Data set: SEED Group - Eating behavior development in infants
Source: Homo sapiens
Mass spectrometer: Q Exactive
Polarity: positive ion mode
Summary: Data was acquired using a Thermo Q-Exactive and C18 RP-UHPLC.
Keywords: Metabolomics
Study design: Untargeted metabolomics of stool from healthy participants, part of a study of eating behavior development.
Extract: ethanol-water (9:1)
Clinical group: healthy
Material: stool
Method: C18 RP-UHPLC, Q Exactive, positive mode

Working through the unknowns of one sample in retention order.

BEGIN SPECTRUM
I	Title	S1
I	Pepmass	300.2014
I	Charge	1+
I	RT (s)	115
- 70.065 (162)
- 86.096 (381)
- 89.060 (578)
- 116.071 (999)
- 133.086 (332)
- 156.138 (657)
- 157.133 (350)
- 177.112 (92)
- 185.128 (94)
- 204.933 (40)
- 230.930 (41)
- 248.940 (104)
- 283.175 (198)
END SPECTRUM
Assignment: Ion formula probably C13H26N5O3+.
Fragment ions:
185.128 = C9H17N2O2+
157.133 = C8H17N2O+
156.138 = C9H18NO+
116.071 = C5H10NO2+
86.096 = C5H12N+
70.065 = C4H8N+

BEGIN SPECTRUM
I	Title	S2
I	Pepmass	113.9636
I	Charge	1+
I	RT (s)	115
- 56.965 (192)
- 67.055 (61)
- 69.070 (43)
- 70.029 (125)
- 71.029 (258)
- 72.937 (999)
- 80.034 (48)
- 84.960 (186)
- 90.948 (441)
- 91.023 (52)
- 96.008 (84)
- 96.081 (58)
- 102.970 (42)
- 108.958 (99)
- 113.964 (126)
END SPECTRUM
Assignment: Likely iron adduct ion: FeC2H4NO+.

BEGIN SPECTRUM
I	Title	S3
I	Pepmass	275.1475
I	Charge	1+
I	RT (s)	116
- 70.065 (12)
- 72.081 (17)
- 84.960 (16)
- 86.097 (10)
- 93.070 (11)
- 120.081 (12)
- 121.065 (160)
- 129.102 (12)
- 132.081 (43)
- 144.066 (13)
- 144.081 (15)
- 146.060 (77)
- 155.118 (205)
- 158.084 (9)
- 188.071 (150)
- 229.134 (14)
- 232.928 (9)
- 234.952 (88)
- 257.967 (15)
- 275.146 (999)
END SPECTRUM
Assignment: Ion formula probably C11H24NaO6+. Another ion of the same compound would help confirm this.

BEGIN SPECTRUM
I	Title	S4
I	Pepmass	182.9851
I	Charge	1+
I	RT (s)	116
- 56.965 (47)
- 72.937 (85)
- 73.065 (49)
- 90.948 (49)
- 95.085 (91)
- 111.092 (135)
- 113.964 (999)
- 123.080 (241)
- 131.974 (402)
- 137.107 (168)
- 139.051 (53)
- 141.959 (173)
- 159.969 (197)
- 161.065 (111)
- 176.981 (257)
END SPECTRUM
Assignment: Reads as inorganic or metal-containing ion. A better scan would help confirm this.

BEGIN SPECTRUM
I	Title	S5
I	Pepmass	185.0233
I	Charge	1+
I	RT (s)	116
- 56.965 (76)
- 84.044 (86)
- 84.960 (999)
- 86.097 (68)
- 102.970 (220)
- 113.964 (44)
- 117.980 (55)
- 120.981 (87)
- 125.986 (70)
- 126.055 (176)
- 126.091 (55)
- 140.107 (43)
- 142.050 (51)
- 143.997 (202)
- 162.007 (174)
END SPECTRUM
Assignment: Likely calcium adduct ion: CaC5H9N2O3+.

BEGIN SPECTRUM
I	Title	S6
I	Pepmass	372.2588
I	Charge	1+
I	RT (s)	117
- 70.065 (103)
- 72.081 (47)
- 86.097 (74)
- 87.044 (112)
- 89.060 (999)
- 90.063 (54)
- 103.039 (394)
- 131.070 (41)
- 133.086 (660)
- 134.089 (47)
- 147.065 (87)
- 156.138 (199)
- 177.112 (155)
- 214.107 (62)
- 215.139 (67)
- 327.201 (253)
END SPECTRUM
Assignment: C16H38NO8+; most likely C16H34O8 as [M+NH4]+. No structure assigned.
Fragment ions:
327.201 = C14H31O8+
177.112 = C8H17O4+
156.138 = C9H18NO+
147.065 = C6H11O4+
131.070 = C6H11O3+
103.039 = C4H7O3+
89.060 = C4H9O2+
87.044 = C4H7O2+
Ranked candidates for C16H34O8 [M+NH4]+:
CCOCCOCCOCCOCCOCCOCCOCCO, p=13%
other, p=87%

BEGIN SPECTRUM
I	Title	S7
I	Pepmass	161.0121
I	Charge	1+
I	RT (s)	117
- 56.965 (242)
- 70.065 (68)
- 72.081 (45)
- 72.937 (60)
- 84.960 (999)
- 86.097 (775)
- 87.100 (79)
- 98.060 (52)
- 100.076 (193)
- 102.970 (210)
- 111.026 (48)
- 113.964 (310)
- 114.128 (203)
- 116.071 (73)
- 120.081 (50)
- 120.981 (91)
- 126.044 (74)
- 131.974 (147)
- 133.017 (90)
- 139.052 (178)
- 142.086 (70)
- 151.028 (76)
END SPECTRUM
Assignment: Likely calcium adduct ion: CaC4H9O4+.

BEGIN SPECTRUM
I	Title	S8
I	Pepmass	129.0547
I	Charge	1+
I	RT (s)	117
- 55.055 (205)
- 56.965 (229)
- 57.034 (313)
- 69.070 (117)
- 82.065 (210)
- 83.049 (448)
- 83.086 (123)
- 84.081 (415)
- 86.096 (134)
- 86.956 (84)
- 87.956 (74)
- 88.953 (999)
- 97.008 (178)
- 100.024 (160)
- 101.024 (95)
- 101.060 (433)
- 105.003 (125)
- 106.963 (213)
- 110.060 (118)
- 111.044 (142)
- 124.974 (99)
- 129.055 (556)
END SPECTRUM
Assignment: Neutral losses: H2O to 111.044, CO to 101.060, CH2O2 to 83.049, C2H2O3 to 55.055. Low-mass fragments fit 111.044 C6H7O2+, 101.060 C5H9O2+, 101.024 C4H5O3+, 83.049 C5H7O+, 69.070 C5H9+, 57.034 C3H5O+, 55.055 C4H7+. No confident formula. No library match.

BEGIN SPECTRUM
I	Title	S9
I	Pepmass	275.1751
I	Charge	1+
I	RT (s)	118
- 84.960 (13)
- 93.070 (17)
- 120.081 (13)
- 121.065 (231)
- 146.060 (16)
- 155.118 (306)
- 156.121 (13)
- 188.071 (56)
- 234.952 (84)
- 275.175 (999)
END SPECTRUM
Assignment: Ion formula probably C16H23N2O2+.
Fragment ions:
275.175 = C16H23N2O2+ precursor
188.071 = C11H10NO2+
155.118 = C8H15N2O+
146.060 = C9H8NO+
121.065 = C8H9O+
120.081 = C8H10N+
93.070 = C7H9+

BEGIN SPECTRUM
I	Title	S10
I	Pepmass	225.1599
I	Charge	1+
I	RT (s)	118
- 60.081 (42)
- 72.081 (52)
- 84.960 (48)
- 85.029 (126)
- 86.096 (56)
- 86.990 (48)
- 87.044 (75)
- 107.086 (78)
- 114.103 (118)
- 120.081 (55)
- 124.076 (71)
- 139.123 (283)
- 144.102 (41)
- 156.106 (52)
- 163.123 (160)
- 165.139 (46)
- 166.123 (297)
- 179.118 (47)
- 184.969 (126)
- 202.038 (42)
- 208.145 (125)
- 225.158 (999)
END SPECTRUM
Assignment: Neutral losses: C2H6O to 179.118, C2H4O2 to 165.139. Ranked ion formulas (unconfirmed): C12H21N2O2+ 0.80. Under C12H21N2O2+: main product ions: 179.118 C10H15N2O+, 166.123 C10H16NO+, 165.139 C10H17N2+, 163.123 C10H15N2+, 144.102 C7H14NO2+, 139.123 C8H15N2+, 124.076 C7H10NO+, 120.081 C8H10N+, 107.086 C8H11+, 87.044 C4H7O2+, 86.096 C5H12N+, 85.029 C4H5O2+, 72.081 C4H10N+, 60.081 C3H10N+. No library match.

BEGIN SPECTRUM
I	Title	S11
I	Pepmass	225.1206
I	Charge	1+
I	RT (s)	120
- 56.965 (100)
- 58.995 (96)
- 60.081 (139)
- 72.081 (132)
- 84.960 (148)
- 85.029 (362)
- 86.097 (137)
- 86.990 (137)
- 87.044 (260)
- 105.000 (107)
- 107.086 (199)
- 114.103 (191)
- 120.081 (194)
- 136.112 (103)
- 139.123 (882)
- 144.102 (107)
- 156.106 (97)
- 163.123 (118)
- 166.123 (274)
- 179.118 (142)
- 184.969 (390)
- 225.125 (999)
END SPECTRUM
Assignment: Ion formula probably C11H17N2O3+.
Fragment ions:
225.125 = C11H17N2O3+ precursor
179.118 = C10H15N2O+
166.123 = C10H16NO+
163.123 = C10H15N2+
144.102 = C7H14NO2+
139.123 = C8H15N2+
136.112 = C9H14N+
120.081 = C8H10N+
107.086 = C8H11+
87.044 = C4H7O2+
86.097 = C5H12N+
85.029 = C4H5O2+
72.081 = C4H10N+
60.081 = C3H10N+

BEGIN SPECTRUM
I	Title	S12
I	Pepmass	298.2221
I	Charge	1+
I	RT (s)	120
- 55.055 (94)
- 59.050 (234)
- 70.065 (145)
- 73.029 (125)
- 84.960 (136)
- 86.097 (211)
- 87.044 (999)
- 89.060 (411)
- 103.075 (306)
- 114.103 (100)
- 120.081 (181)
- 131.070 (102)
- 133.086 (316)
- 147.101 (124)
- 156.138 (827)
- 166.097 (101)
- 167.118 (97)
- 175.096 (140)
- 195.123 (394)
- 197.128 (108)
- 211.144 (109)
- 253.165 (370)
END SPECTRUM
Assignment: Neutral losses: C2H7N to 253.165. Low-mass fragments fit 166.097 C8H12N3O+, 89.060 C4H9O2+, 87.044 C4H7O2+, 86.097 C5H12N+, 73.029 C3H5O2+, 70.065 C4H8N+, 59.050 C3H7O+, 55.055 C4H7+. No confident formula. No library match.

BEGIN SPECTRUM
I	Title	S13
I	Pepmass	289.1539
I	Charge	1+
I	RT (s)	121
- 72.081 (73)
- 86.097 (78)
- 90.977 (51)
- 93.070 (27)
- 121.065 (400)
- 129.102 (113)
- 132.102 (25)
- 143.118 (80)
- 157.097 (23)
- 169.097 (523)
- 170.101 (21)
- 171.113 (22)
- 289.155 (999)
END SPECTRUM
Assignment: Low-mass fragments fit 169.097 C8H13N2O2+, 143.118 C7H15N2O+, 129.102 C6H13N2O+, 121.065 C8H9O+, 93.070 C7H9+, 86.097 C5H12N+, 72.081 C4H10N+. Ranked ion formulas (unconfirmed): C16H21N2O3+ 0.43. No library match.

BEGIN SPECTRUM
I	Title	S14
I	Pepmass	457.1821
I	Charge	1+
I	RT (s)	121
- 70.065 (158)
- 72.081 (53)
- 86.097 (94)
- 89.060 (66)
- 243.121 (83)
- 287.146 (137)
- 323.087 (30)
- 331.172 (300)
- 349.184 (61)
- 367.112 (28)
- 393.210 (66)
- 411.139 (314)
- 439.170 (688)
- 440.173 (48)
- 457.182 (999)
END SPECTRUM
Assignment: Low-mass fragments fit 89.060 C4H9O2+, 86.097 C5H12N+, 72.081 C4H10N+, 70.065 C4H8N+. No confident formula. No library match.

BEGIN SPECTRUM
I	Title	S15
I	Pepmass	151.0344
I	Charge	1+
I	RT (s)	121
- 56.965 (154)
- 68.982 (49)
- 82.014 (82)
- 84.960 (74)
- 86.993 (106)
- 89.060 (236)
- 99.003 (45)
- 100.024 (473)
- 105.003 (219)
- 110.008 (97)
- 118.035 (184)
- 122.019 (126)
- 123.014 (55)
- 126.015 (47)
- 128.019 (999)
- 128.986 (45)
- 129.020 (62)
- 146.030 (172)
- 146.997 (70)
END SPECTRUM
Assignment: Likely magnesium adduct ion: MgC5H7N2O2+.

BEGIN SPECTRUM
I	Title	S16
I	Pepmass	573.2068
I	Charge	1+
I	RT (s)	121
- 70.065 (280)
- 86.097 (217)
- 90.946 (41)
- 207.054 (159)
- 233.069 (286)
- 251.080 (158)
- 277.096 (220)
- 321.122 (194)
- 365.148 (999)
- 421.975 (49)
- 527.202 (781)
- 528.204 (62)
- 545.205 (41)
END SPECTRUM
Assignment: Neutral losses: CH2O2 to 527.202. Low-mass fragments fit 86.097 C5H12N+, 70.065 C4H8N+. No confident formula. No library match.

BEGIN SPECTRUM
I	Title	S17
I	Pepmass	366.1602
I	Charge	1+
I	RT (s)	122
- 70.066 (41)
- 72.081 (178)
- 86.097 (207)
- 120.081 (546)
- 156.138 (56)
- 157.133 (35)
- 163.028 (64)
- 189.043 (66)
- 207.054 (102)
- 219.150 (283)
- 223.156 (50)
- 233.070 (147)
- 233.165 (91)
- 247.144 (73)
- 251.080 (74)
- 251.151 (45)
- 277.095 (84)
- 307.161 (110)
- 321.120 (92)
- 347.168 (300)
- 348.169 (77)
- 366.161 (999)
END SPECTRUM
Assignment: Low-mass fragments fit 156.138 C9H18NO+, 120.081 C8H10N+, 86.097 C5H12N+, 72.081 C4H10N+, 70.066 C4H8N+. No confident formula. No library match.

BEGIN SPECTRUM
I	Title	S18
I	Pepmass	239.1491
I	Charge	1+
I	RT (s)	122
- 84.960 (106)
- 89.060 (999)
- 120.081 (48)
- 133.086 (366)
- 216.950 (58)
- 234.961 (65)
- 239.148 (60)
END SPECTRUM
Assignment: [M+H]+ of C10H22O6, probably pentaethylene glycol, OCCOCCOCCOCCOCCO. Class: Organooxygen compounds.
Fragment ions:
239.148 = C10H23O6+ precursor
89.060 = C4H9O2+ from *CCOCCO
Ranked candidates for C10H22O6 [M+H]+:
pentaethylene glycol, OCCOCCOCCOCCOCCO, p=85%
other, p=15%

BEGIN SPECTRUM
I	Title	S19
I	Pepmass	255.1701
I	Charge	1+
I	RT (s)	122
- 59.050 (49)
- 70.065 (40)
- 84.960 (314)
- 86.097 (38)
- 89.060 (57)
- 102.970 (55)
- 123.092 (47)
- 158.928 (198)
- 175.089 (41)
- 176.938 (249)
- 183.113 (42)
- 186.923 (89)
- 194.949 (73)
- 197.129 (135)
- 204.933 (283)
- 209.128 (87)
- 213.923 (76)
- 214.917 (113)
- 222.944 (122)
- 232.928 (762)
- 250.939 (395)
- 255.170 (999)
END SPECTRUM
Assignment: Ion formula probably C13H23N2O3+. A better scan would help confirm this. Much of the strong signal is not assigned to this ion.

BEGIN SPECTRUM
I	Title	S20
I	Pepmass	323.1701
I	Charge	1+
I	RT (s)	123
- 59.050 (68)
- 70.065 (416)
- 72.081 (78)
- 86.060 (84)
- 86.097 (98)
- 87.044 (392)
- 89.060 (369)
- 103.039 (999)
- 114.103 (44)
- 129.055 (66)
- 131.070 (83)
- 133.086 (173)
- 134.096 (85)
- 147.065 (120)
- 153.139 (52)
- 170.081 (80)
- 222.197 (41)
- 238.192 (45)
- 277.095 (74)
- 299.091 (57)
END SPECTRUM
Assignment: Low-mass fragments fit 170.081 C8H12NO3+, 153.139 C9H17N2+, 134.096 C9H12N+, 131.070 C6H11O3+, 129.055 C6H9O3+, 103.039 C4H7O3+, 89.060 C4H9O2+, 87.044 C4H7O2+, 86.097 C5H12N+, 86.060 C4H8NO+, 72.081 C4H10N+, 70.065 C4H8N+, 59.050 C3H7O+. No confident formula. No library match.

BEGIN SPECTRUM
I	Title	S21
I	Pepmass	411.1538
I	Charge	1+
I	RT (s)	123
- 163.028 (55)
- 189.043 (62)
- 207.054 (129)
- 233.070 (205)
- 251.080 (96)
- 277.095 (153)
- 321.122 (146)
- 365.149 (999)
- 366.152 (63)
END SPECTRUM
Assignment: Neutral losses: CH2O2 to 365.149. Ranked ion formulas (unconfirmed): C14H27N4O8S+ 0.17. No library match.

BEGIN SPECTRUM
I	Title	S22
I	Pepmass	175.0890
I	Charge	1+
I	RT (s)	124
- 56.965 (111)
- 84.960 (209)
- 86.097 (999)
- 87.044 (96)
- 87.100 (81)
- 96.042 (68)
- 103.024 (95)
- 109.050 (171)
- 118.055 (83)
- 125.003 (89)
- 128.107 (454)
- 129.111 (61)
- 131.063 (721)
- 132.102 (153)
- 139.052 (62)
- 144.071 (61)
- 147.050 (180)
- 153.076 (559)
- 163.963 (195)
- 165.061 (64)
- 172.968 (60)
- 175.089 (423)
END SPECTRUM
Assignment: Low-mass fragments fit 128.107 C7H14NO+, 86.097 C5H12N+. No confident formula. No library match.
